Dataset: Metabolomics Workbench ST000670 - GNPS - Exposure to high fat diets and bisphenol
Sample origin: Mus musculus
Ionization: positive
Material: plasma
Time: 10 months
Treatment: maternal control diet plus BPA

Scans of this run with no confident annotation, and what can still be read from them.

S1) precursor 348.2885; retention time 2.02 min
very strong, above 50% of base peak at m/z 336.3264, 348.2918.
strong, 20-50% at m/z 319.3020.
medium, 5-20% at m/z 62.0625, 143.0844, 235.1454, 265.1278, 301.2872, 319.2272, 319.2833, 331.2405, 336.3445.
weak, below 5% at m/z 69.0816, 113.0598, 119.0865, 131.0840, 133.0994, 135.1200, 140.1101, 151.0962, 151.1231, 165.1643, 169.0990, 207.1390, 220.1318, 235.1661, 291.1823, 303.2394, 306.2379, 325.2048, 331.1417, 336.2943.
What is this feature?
Ion formula probably C22H38NO2+. A better scan would help confirm this. Some main peaks are unassigned, so the spectrum may be mixed.

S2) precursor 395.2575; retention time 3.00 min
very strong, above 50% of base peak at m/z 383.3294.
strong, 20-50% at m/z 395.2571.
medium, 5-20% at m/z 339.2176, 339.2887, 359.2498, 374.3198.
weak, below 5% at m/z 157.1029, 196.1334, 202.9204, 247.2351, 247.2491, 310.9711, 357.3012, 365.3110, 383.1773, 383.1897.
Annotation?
Composition C21H40KO4+; not identified further. Another ion of the same compound would help confirm this. Some main peaks are unassigned, so the spectrum may be mixed.

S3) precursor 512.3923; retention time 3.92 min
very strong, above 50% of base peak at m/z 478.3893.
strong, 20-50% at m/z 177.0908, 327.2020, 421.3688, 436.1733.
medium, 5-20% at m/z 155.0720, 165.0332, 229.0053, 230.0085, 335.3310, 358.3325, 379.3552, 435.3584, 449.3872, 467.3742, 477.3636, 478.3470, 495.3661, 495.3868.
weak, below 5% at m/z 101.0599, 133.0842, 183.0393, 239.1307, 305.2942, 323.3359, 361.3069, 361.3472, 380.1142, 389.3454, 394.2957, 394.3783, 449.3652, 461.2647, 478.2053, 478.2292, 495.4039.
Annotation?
Ion formula probably C29H54NO6+. A better scan would help confirm this.

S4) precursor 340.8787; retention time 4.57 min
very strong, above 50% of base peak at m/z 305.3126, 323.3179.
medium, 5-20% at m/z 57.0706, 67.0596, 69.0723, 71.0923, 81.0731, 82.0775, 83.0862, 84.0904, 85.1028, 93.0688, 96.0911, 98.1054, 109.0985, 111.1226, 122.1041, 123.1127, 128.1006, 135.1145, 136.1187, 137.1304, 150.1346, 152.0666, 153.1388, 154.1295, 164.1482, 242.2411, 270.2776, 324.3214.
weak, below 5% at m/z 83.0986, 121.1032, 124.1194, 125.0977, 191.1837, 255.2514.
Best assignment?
By mass alone: 85.1028 C6H13+, 83.0862 C6H11+, 57.0706 C4H9+.

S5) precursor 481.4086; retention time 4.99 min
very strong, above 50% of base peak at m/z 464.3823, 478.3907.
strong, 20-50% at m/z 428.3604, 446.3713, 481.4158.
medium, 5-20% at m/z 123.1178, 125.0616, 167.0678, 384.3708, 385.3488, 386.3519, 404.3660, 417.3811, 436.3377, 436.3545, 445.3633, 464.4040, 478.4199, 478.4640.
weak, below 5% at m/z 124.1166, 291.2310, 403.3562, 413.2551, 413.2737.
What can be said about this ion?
Losses from the precursor: NH3 to 464.3823, H2O + NH3 to 446.3713. By mass alone: 123.1178 C9H15+. Ranked ion formulas (unconfirmed): C27H53N4O3+ (81% of fragment height).

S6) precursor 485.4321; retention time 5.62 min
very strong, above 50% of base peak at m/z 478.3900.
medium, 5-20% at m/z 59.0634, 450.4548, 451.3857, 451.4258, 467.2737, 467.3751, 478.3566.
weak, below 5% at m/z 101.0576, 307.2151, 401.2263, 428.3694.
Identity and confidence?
Composition C28H57N2O4+; not identified further. Another ion of the same compound would help confirm this. Some main peaks are unassigned, so the spectrum may be mixed.

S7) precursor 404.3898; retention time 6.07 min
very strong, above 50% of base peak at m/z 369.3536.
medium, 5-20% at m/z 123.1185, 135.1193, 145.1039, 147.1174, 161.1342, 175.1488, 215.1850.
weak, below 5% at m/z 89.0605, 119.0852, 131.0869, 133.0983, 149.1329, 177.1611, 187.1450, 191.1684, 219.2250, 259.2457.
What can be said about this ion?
Losses from the precursor: H2O + NH3 to 369.3536. Ranked ion formulas (unconfirmed): C27H50NO+ (47% of fragment height). If right, neutral C27H49NO, [M+H]+. Assuming C27H50NO+: peaks explained: 369.3536 C27H45+, 175.1488 C13H19+, 149.1329 C11H17+, 147.1174 C11H15+.

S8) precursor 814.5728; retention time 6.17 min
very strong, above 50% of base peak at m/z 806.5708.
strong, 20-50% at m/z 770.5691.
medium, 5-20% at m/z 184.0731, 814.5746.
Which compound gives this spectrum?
Ion formula probably C46H82NNaO7P+. Another ion of the same compound would help confirm this. Some main peaks are unassigned, so the spectrum may be mixed.

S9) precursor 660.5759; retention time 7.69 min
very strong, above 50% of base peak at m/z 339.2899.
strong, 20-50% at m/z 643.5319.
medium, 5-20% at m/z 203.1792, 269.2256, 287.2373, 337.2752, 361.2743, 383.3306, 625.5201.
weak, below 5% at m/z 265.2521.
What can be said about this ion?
Ranked ion formulas (unconfirmed): C45H74NO2+ (100% of fragment height).

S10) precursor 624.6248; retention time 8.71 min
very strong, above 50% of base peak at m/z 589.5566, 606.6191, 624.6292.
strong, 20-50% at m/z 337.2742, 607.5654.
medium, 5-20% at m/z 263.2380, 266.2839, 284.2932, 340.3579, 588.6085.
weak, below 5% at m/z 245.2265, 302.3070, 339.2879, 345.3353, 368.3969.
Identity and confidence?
Tentatively the lipid Cer 40:0;O2 (C40H81NO3, [M+H]+).

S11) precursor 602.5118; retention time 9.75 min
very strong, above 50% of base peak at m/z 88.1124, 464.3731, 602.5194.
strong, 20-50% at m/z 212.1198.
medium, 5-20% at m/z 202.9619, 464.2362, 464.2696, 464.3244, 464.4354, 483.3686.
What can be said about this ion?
By mass alone: 88.1124 C5H14N+. Ranked ion formulas (unconfirmed): C38H68NO4+ (62% of fragment height).

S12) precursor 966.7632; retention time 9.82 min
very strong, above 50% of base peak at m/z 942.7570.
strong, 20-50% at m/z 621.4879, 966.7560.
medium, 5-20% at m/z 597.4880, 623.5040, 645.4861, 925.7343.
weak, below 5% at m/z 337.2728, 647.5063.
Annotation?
Composition C63H100NO6+; not identified further.

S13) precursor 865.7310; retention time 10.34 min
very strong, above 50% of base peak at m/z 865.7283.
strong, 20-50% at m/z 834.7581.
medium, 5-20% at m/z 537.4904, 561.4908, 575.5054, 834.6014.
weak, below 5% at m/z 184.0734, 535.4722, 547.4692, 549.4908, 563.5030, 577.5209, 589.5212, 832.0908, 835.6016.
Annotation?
Ion formula probably C54H98NaO6+. Another ion of the same compound would help confirm this.

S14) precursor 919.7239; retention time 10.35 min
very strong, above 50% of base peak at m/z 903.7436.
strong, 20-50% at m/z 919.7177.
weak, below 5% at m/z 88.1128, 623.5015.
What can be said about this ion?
Ion formula probably C57H100KO6+. Another ion of the same compound would help confirm this. Some main peaks are unassigned, so the spectrum may be mixed.

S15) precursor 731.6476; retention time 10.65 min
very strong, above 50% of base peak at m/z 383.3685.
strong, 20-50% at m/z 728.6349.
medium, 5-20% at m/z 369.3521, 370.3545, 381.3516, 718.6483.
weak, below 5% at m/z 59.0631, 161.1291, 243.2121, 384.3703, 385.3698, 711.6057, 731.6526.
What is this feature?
Ion formula probably C49H83N2O2+. Another ion of the same compound would help confirm this. Confidence 0.64.
Fragment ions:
  369.3521 C27H45+
  381.3516 C28H45+
  383.3685 C28H47+
  731.6526 precursor
